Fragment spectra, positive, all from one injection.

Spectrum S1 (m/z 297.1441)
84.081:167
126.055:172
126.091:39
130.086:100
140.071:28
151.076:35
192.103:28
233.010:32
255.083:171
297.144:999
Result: Likely formula C14H20N2O5 ([M+H]+, ion C14H21N2O5+). A better scan would help confirm this. Estimated probability 0.88. Elutes at 1.6 min.
Annotated peaks: 84.081 C5H10N+; 126.055 C6H8NO2+ (loss of C8H13NO3); 126.091 C7H12NO+ (loss of C7H9NO4); 130.086 C6H12NO2+ (loss of C8H9NO3); 140.071 C7H10NO2+ (loss of C7H11NO3); 151.076 C9H11O2+ (loss of C5H10N2O3); 192.103 C11H14NO2+ (loss of C3H7NO3); 297.144 C14H21N2O5+ precursor
Ranked candidates: CC(=O)NC(CCCCn1ccc(=O)c(O)c1C)C(=O)O as [M+H]+ (in silico) (5%); CC(=O)NC(CCCC[n+]1cc(O)cc(CO)c1)C(=O)O as [M]+ (5%); CC(=O)NC(CCCCn1cc(O)c(=O)cc1C)C(=O)O as [M+H]+ (in silico) (4%); none of these (86%)

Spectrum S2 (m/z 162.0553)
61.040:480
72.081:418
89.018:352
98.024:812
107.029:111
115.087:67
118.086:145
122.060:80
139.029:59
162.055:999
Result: Tentative composition C9H8NO2+. Another ion of the same compound would help confirm this. Elutes at 0.6 min.

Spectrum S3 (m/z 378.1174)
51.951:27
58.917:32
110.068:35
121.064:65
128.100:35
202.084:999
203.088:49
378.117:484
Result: Tentative composition C16H21NNaO8+. A better scan would help confirm this. Estimated probability 0.71. Elutes at 0.6 min.
Annotated peaks: 121.064 C8H9O+; 202.084 C10H13NNaO2+ (loss of C6H8O6); 378.117 C16H21NNaO8+ precursor

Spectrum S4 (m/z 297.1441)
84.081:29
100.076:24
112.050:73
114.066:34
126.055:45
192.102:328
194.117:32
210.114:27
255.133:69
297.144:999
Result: Likely formula C14H20N2O5 ([M+H]+, ion C14H21N2O5+). Likely class: Carboxylic acids and derivatives. A better scan would help confirm this. Estimated probability 0.89. Elutes at 0.7 min.
Annotated peaks: 84.081 C5H10N+; 100.076 C5H10NO+ (loss of C9H11NO4); 126.055 C6H8NO2+ (loss of C8H13NO3); 192.102 C11H14NO2+ (loss of C3H7NO3); 194.117 C11H16NO2+ (loss of C3H5NO3); 255.133 C12H19N2O4+ (loss of C2H2O); 297.144 C14H21N2O5+ precursor
Ranked candidates for C14H20N2O5 [M+H]+: CC(=O)NC(CCCCn1cc(O)c(=O)cc1C)C(=O)O (in silico) (6%); CC(=O)NC(CCCCn1ccc(=O)c(O)c1C)C(=O)O (in silico) (4%); CC(=O)NC(CCCCNCC(=O)c1ccco1)C(=O)O (in silico) (3%); none of these (87%)

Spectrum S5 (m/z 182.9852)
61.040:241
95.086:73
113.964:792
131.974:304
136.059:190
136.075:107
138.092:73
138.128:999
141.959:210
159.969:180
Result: No formula scored well. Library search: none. Elutes at 1.1 min.

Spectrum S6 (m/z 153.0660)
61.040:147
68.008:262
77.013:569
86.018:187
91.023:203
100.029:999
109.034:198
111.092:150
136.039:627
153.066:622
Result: Likely formula C7H8N2O2 ([M+H]+, ion C7H9N2O2+). Much of the strong signal is not assigned to this ion. Elutes at 0.9 min.

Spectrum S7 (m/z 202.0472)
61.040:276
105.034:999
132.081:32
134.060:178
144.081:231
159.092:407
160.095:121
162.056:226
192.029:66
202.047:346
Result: Likely Hippuric acid, O=C(O)CNC(=O)c1ccccc1 (C9H9NO3, [M+Na]+). Another ion of the same compound would help confirm this. Estimated probability 0.81. Elutes at 1.3 min.
Annotated peaks: 105.034 C7H5O+ benzoyl; 134.060 C8H8NO+ (*CNC(=O)c1ccccc1); 162.056 C9H8NO2+ (loss of HNaO); 202.047 C9H9NNaO3+ precursor

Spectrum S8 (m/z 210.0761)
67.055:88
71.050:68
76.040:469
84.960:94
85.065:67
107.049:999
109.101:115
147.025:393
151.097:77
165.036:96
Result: Likely 4-Hydroxyphenylacetylglycine, O=C(O)CNC(=O)Cc1ccc(O)cc1 (C10H11NO4, [M+H]+). Estimated probability 0.78. Elutes at 0.8 min.
Annotated peaks: 67.055 C5H7+ (loss of C5H5NO4); 71.050 C4H7O+ (loss of C6H5NO3); 76.040 C2H6NO2+ (loss of C8H6O2); 85.065 C5H9O+ (loss of C5H3NO3); 107.049 C7H7O+ hydroxybenzyl
Ranked candidates for C10H11NO4 [M+H]+: 4-Hydroxyphenylacetylglycine, O=C(O)CNC(=O)Cc1ccc(O)cc1 (78%); none of these (22%)

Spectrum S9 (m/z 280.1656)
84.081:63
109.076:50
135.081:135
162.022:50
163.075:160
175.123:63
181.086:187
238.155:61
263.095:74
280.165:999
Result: Tentative composition C14H22N3O3+. Estimated probability 0.66. Elutes at 0.9 min.
Annotated peaks: 84.081 C5H10N+ (loss of C9H12N2O3); 109.076 C6H9N2+ (loss of C8H13NO3); 135.081 C9H11O+ (loss of C5H11N3O2); 163.075 C10H11O2+ (loss of C4H11N3O); 175.123 C11H15N2+ (loss of C3H7NO3); 181.086 C10H13O3+ (loss of C4H9N3); 238.155 C12H20N3O2+ (loss of C2H2O); 280.165 C14H22N3O3+ precursor

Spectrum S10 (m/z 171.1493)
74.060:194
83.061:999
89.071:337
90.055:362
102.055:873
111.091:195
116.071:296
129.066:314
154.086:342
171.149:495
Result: Tentative composition C9H19N2O+. A better scan would help confirm this. Elutes at 1.2 min.

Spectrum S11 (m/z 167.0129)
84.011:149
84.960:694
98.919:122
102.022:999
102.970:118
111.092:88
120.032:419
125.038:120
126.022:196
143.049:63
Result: Probably not a sample metabolite as such: calcium adduct ion, CaC5H7N2O2+. A better scan would help confirm this. Estimated probability 0.87. Elutes at 0.2 min.

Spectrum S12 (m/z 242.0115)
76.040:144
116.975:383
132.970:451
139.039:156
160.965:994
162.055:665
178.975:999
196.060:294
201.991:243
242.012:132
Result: Precursor loses SO3 to 162.055. No formula scored well. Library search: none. Elutes at 0.8 min.

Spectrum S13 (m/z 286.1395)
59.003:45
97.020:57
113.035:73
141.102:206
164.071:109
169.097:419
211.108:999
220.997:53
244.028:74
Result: Tentative composition C12H20N3O5+. A better scan would help confirm this. Estimated probability 0.76. Elutes at 0.9 min.
Annotated peaks: 113.035 C4H5N2O2+ (loss of C8H15NO3); 141.102 C7H13N2O+ (loss of C5H7NO4); 164.071 C9H10NO2+ (loss of C3H10N2O3); 169.097 C8H13N2O2+ (loss of C4H7NO3); 211.108 C10H15N2O3+ (loss of C2H5NO2)

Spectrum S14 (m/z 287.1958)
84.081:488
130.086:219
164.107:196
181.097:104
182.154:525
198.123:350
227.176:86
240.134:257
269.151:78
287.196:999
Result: Tentative composition C14H27N2O4+. Estimated probability 0.65. Elutes at 1.2 min.
Annotated peaks: 84.081 C5H10N+; 130.086 C6H12NO2+ (loss of C8H15NO2); 182.154 C11H20NO+ (loss of C3H7NO3); 227.176 C12H23N2O2+ (loss of C2H4O2); 287.196 C14H27N2O4+ precursor

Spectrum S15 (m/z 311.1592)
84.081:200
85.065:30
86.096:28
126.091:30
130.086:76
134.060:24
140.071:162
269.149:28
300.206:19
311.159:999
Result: Likely formula C15H22N2O5 ([M+H]+, ion C15H23N2O5+). Estimated probability 0.78. Elutes at 0.8 min.
Annotated peaks: 84.081 C5H10N+; 85.065 C5H9O+; 86.096 C5H12N+; 126.091 C7H12NO+ (loss of C8H11NO4); 130.086 C6H12NO2+ (loss of C9H11NO3); 134.060 C8H8NO+ (loss of C7H15NO4); 140.071 C7H10NO2+ (loss of C8H13NO3); 269.149 C13H21N2O4+ (loss of C2H2O); 311.159 C15H23N2O5+ precursor

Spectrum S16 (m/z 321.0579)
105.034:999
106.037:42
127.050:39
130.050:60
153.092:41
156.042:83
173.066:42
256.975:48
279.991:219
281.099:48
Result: Likely formula C13H14O8 ([M+Na]+, ion C13H14NaO8+). A better scan would help confirm this. Estimated probability 0.89. Elutes at 1.5 min.
Annotated peaks: 105.034 C7H5O+; 153.092 C9H13O2+ (loss of C4HNaO6)
Ranked candidates for C13H14O8 [M+Na]+: Benzoyl glucuronide, O=C(OC1OC(C(=O)O)C(O)C(O)C1O)c1ccccc1 (30%); none of these (70%)

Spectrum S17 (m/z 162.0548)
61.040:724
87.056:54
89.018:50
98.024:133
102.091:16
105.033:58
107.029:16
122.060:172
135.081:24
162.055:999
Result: Composition C9H8NO2+; not identified further. Another ion of the same compound would help confirm this. Elutes at 1.7 min.

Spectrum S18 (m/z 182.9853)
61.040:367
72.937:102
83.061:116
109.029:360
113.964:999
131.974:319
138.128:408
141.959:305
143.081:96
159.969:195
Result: Likely inorganic or metal-containing ion. A better scan would help confirm this. Estimated probability 0.78. Elutes at 1.3 min.

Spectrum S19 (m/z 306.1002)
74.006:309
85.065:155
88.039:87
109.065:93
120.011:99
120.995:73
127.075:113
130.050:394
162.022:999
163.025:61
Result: Tentative composition C12H20NO6S+. Estimated probability 0.51. Elutes at 1.0 min.
Annotated peaks: 74.006 C2H4NS+; 85.065 C5H9O+; 88.039 C3H6NO2+; 109.065 C7H9O+ (loss of C5H11NO5S); 120.011 C3H6NO2S+ (loss of C9H14O4); 120.995 C3H5O3S+ (loss of C9H15NO3); 127.075 C7H11O2+ (loss of C5H9NO4S); 130.050 C5H8NO3+ (loss of C7H12O3S); 162.022 C5H8NO3S+ (loss of C7H12O3)

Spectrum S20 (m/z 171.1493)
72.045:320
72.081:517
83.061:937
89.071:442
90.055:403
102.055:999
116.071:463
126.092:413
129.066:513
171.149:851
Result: Tentative composition C9H19N2O+. The call may need more than this one scan. Elutes at 0.7 min.

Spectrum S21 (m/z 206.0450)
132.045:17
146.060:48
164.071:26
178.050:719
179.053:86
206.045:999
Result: Likely xanthurenic acid, O=C(O)c1cc(O)c2cccc(O)c2n1 (C10H7NO4, [M+H]+). Likely class: Quinolines and derivatives. Estimated probability 0.73. Elutes at 1.1 min.
Annotated peaks: 178.050 C9H8NO3+ (loss of CO); 206.045 C10H8NO4+ precursor
Ranked candidates for C10H7NO4 [M+H]+: xanthurenic acid, O=C(O)c1cc(O)c2cccc(O)c2n1 (73%); none of these (27%)

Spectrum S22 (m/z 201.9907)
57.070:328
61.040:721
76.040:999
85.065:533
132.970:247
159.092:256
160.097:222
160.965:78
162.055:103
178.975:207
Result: No formula scored well. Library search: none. Elutes at 1.2 min.

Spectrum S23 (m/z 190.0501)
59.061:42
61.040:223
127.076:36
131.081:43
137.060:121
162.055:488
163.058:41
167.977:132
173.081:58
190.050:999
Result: [M+H]+ of C10H7NO3; best candidate, uncertain: Kynurenic acid, O=C(O)c1cc(=O)c2ccccc2[nH]1. Elutes at 1.2 min.

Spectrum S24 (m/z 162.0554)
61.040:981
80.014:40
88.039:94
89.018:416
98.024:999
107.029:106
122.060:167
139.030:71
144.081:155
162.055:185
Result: Composition C9H8NO2+; not identified further. Another ion of the same compound would help confirm this. Much of the strong signal is not assigned to this ion. Elutes at 1.3 min.

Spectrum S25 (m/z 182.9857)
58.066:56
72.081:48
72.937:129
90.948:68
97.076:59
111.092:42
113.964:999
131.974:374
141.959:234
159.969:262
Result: Likely inorganic or metal-containing ion. Estimated probability 0.80. Elutes at 0.1 min.

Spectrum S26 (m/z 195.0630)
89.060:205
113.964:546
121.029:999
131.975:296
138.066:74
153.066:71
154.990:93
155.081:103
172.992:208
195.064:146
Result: Likely formula C8H12O4 ([M+Na]+, ion C8H12NaO4+). Estimated probability 0.78. Elutes at 1.0 min.
Annotated peaks: 89.060 C4H9O2+ (loss of C4H3NaO2); 121.029 C7H5O2+ (loss of CH7NaO2); 195.064 C8H12NaO4+ precursor
Ranked candidates for C8H12O4 [M+Na]+: Ethyl 2,4-dioxohexanoate, CCOC(=O)C(=O)CC(=O)CC (11%); none of these (89%)

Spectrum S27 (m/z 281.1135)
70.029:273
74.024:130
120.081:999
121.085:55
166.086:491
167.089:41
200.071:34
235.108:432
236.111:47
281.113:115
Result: [M+H]+ of C13H16N2O5; best candidate, uncertain: beta-aspartyl-phenylalanine, NC(CC(=O)NC(Cc1ccccc1)C(=O)O)C(=O)O. Estimated probability 0.62. Elutes at 1.2 min.
Annotated peaks: 70.029 C3H4NO+; 74.024 C2H4NO2+; 120.081 C8H10N+ (loss of C5H7NO5); 166.086 C9H12NO2+ (loss of C4H5NO3); 235.108 C12H15N2O3+ (loss of CH2O2); 281.113 C13H17N2O5+ precursor
Ranked candidates for C13H16N2O5 [M+H]+: beta-aspartyl-phenylalanine, NC(CC(=O)NC(Cc1ccccc1)C(=O)O)C(=O)O (62%); Asp-Phe, NC(CC(=O)O)C(=O)NC(Cc1ccccc1)C(=O)O (5%); none of these (33%)

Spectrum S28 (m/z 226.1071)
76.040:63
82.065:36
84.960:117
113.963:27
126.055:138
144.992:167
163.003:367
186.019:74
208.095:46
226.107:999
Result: Tentative composition C11H16NO4+. Another ion of the same compound would help confirm this. Elutes at 0.8 min.

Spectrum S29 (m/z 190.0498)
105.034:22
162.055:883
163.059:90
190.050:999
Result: Likely formula C10H7NO3 ([M+H]+, ion C10H8NO3+). Estimated probability 0.86. Elutes at 1.3 min.
Annotated peaks: 162.055 C9H8NO2+ (loss of CO); 190.050 C10H8NO3+ precursor
Ranked candidates for C10H7NO3 [M+H]+: Kynurenic acid, O=C(O)c1cc(=O)c2ccccc2[nH]1 (43%); (8-hydroxyquinolin-2-yl) formate, O=COc1ccc2cccc(O)c2n1 (8%); none of these (49%)

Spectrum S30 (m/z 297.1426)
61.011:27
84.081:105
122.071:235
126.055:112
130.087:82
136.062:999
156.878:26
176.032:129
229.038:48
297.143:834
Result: Tentative composition C12H22N2NaO5+. Another ion of the same compound would help confirm this. Elutes at 1.1 min.

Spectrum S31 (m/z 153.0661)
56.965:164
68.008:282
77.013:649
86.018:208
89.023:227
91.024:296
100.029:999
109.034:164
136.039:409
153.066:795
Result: Likely formula C7H8N2O2 ([M+H]+, ion C7H9N2O2+). Much of the strong signal is not assigned to this ion. Elutes at 0.8 min.

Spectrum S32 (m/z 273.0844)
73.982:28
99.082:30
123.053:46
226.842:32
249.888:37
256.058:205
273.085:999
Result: Tentative composition C12H14N2NaO4+. Estimated probability 0.73. Elutes at 1.2 min.
Annotated peaks: 123.053 C4H8N2NaO+ (loss of C8H6O3); 256.058 C12H11NNaO4+ (loss of NH3); 273.085 C12H14N2NaO4+ precursor

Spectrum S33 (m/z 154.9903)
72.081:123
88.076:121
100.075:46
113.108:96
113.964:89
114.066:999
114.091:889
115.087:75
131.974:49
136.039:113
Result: Probably not a sample metabolite as such: iron adduct ion, FeC4H7N2O+. A better scan would help confirm this. Estimated probability 0.90. Elutes at 1.2 min.

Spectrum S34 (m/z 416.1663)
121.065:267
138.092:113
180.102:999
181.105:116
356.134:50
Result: Ranked ion formulas (unconfirmed): C17H26N3O9+ 0.66. Assuming C17H26N3O9+: peaks explained: 356.134 C16H22NO8+, 180.102 C10H14NO2+, 138.092 C8H12NO+, 121.065 C8H9O+. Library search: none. Elutes at 0.6 min.

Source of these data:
Species: Rattus norvegicus
Mass spectrometer: Q Exactive
Preparation in this study: Thermo Q Exactive, C18 reversed-phase UHPLC, positive polarity LC-MS/MS, 5 uL injection.
This injection: material: urine; method: C18 RP-UHPLC, Q Exactive, positive mode
